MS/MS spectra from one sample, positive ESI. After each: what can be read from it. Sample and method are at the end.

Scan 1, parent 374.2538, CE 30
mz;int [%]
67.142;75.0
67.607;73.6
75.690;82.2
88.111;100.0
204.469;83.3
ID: Best ion formula, uncertain: C19H36NO6+. This scan alone may not settle the call. Much of the strong signal is not assigned to this ion. The spectrum may be mixed. Elutes at 658 s.

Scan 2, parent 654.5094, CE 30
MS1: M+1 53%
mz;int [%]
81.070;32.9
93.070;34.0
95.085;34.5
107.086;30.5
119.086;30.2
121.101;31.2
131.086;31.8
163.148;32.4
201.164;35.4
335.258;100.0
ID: Best ion formula, uncertain: C41H68NO5+. Elutes at 658 s.
Peak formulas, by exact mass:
- 81.070 = C6H9+
- 93.070 = C7H9+
- 95.085 = C7H11+
- 107.086 = C8H11+
- 119.086 = C9H11+
- 121.101 = C9H13+
- 131.086 = C10H11+
- 163.148 = C12H19+
- 201.164 = C15H21+
- 335.258 = C21H35O3+

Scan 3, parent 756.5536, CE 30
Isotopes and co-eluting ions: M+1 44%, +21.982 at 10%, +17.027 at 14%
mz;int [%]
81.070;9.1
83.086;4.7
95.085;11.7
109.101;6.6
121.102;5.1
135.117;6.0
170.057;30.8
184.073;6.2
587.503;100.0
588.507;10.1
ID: Tentatively PE-NMe2(20:3(5Z,8Z,11Z)/15:0), CCCCCCCCC=CCC=CCC=CCCCC(=O)OCC(COP(=O)(O)OCCN(C)C)OC(=O)CCCCCCCCCCCCCC or a related isomer (C42H78NO8P, [M+H]+). Class: Glycerophospholipids. Elutes at 658 s.
Possible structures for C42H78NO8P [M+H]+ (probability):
- 0.10 PE-NMe2(15:0/20:3(5Z,8Z,11Z)), CCCCCCCCC=CCC=CCC=CCCCC(=O)OC(COC(=O)CCCCCCCCCCCCCC)COP(=O)(O)OCCN(C)C
- 0.06 PE-NMe2(20:3(5Z,8Z,11Z)/15:0), CCCCCCCCC=CCC=CCC=CCCCC(=O)OCC(COP(=O)(O)OCCN(C)C)OC(=O)CCCCCCCCCCCCCC
- 0.03 CCCCCC=CCC=CCCCCCCCC(=O)OCC(COP(=O)(O)OCCN(C)C)OC(=O)CCCCCCCC=CCCCCCCC (in silico)
- 0.81 other
Peak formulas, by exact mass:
- 81.070 = C6H9+
- 83.086 = C6H11+
- 95.085 = C7H11+
- 109.101 = C8H13+
- 121.102 = C9H13+
- 135.117 = C10H15+
- 170.057 = C4H13NO4P+
- 184.073 = C5H15NO4P+
- 587.503 = C38H67O4+

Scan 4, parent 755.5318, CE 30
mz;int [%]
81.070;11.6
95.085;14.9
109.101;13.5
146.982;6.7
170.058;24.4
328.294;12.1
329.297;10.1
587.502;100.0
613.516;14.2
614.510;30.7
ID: Tentatively the lipid PE 36:5 (C41H72NO8P, [M+NH4]+). This scan alone may not settle the call. Elutes at 659 s.
Peak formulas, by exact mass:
- 81.070 = C6H9+
- 95.085 = C7H11+
- 109.101 = C8H13+
- 170.058 = C4H13NO4P+
- 587.502 = C38H67O4+

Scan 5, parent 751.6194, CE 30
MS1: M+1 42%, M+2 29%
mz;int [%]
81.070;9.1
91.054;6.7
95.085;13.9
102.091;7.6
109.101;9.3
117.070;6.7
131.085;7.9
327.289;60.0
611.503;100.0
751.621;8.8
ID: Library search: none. Formula: undetermined. Fragments with one fitting formula: 131.085 C10H11+, 117.070 C9H9+, 109.101 C8H13+, 102.091 C5H12NO+, 95.085 C7H11+, 91.054 C7H7+, 81.070 C6H9+. Elutes at 659 s.

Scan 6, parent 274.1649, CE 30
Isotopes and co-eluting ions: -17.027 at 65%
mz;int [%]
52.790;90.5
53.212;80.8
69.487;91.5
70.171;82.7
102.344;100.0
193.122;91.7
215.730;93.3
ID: Best ion formula, uncertain: C13H24NO5+. This scan alone may not settle the call. Much of the strong signal is not assigned to this ion. Elutes at 659 s.

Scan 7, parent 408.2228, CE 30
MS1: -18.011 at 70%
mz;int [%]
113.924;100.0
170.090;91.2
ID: Best ion formula, uncertain: C18H34NO9+. This ion alone may not settle the call. Much of the strong signal is not assigned to this ion. Elutes at 659 s.

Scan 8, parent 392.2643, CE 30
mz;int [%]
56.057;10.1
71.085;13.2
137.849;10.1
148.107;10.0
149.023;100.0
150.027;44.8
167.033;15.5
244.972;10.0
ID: Best ion formula, uncertain: C19H38NO7+. The call may need more than this one scan. The spectrum may be mixed. Elutes at 659 s.
Peak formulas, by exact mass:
- 71.085 = C5H11+
- 149.023 = C8H5O3+
- 167.033 = C8H7O4+

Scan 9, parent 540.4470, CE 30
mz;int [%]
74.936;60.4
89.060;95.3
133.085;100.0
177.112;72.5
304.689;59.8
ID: C28H62NO8+; most likely C28H58O8 as [M+NH4]+. No structure assigned. Elutes at 659 s.
Possible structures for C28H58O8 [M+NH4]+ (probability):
- 0.26 CCCCCCCCCCCCCCOCCOCCOCCOCCOCCOCCOCCO
- 0.05 CCCCCCCCOCCOCCOCCOCCOCCOCCOCCOCCCCCC
- 0.04 CCCCCCCOCCOCCOCCOCCOCCOCCOCCOCCCCCCC
- 0.65 other

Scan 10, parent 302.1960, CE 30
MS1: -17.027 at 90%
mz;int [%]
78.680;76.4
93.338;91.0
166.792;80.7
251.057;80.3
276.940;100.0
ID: Best ion formula, uncertain: C15H28NO5+. This scan alone may not settle the call. Much of the strong signal is not assigned to this ion. Elutes at 659 s.

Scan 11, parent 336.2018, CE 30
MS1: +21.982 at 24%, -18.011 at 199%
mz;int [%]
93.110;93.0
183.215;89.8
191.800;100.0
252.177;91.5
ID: Best ion formula, uncertain: C15H30NO7+. This ion alone may not settle the call. Much of the strong signal is not assigned to this ion. Elutes at 660 s.

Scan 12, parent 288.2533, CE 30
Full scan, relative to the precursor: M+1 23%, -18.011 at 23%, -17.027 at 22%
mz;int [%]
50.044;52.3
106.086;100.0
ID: C16H34NO3+; most likely C16H33NO3 as [M+H]+. No structure assigned. This scan alone may not settle the call. Elutes at 660 s.
Possible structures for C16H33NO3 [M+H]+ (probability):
- 0.29 Lauryl diethanolamide, CCCCCCCCCCCC(=O)N(CCO)CCO
- 0.71 other
Peak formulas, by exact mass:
- 106.086 = C4H12NO2+

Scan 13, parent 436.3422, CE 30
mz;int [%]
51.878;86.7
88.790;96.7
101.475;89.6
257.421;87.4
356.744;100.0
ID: The ion is C26H46NO4+. This scan alone may not settle the call. Much of the strong signal is not assigned to this ion. The spectrum may be mixed. Elutes at 660 s.

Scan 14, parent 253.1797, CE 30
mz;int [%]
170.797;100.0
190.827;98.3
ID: The ion is C15H25O3+. This scan alone may not settle the call. Much of the strong signal is not assigned to this ion. Elutes at 660 s.

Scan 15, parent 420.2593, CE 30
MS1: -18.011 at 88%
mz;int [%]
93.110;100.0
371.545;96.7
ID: Best ion formula, uncertain: C20H38NO8+. This ion alone may not settle the call. Much of the strong signal is not assigned to this ion. Elutes at 660 s.

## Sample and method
Sample origin: Caenorhabditis elegans
Mass spectrometer: Thermo Orbitrap ID-X Tribrid
Time: day 1 adult
Material: whole worms (day 1 adults)
Medium: NGM plates with OP50, 51 mM NaCl
Genotype: wild type
Method: positive mode lipidomics, C18
Run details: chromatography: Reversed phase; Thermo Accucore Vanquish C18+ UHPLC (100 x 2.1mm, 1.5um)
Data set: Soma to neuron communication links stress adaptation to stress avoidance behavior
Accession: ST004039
